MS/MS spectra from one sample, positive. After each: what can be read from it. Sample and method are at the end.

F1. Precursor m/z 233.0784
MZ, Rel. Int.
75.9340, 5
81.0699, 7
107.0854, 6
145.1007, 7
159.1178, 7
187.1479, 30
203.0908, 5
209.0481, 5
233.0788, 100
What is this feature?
Tentative composition C11H14NaO4+. Another ion of the same compound would help confirm this. RT 204 s.

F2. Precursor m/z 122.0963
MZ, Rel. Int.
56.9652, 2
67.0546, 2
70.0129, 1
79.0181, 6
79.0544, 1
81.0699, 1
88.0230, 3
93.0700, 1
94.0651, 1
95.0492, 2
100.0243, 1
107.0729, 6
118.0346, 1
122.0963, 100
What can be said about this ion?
Ion C8H12N+, likely [M+H]+ of C8H11N; structure open. RT 223 s.

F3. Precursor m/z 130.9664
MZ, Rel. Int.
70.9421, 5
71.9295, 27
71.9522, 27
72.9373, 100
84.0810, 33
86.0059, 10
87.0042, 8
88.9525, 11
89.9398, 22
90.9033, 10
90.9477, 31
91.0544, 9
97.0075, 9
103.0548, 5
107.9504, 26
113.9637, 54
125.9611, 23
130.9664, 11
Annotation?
Reads as inorganic or metal-containing ion. RT 207 s.

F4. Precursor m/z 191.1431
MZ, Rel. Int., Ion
54.0314, 4, 
69.0401, 4, 
80.9988, 5, 
107.0855, 7, C8H11+ loss of C5H8O
113.0411, 5, 
121.1017, 9, C9H13+ loss of C4H6O
123.9177, 5, 
131.0853, 7, C10H11+ loss of C3H8O
133.0645, 5, C9H9O+ loss of C4H10
133.1014, 9, C10H13+ loss of C3H6O
135.0800, 5, C9H11O+ loss of C4H8
148.1120, 23, 
173.1318, 8, C13H17+ loss of H2O
191.1419, 100, precursor
Annotation?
The ion is C13H19O+. RT 213 s.
Ranked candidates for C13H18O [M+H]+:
Damascenone, CC=CC(=O)C1=C(C)C=CCC1(C)C, p=20%
4a,6,6-trimethyl-4,5-dihydro-3H-naphthalen-2-one, CC1(C)C=CC2=CC(=O)CCC2(C)C1, p=8%
C=C(C)CC1(C)C(=O)C2C3CCC1C32, p=7%
not listed, p=65%

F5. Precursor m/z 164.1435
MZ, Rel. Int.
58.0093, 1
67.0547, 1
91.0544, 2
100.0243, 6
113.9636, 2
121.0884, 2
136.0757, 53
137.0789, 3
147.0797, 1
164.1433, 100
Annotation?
The ion is C11H18N+. RT 209 s.

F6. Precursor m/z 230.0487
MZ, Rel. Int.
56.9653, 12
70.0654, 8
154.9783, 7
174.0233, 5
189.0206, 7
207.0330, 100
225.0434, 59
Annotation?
Reads as siloxane background ion. RT 220 s.

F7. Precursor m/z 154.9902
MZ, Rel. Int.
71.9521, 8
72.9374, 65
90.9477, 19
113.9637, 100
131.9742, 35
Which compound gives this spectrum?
Reads as inorganic or metal-containing ion. RT 208 s.

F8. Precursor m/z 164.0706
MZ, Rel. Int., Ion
136.0757, 100, C8H10NO+ loss of CO
137.0791, 3, 
164.0704, 22, precursor
What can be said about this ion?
The ion is C9H10NO2+. A better scan would help confirm this. RT 205 s.

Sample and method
Species: Rattus
Acquired on: Q Exactive
Preparation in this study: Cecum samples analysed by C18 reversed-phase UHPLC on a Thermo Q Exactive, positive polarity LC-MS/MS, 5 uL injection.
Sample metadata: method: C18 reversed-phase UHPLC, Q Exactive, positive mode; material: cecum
Dataset: SEED - Rat Cecum
Accession: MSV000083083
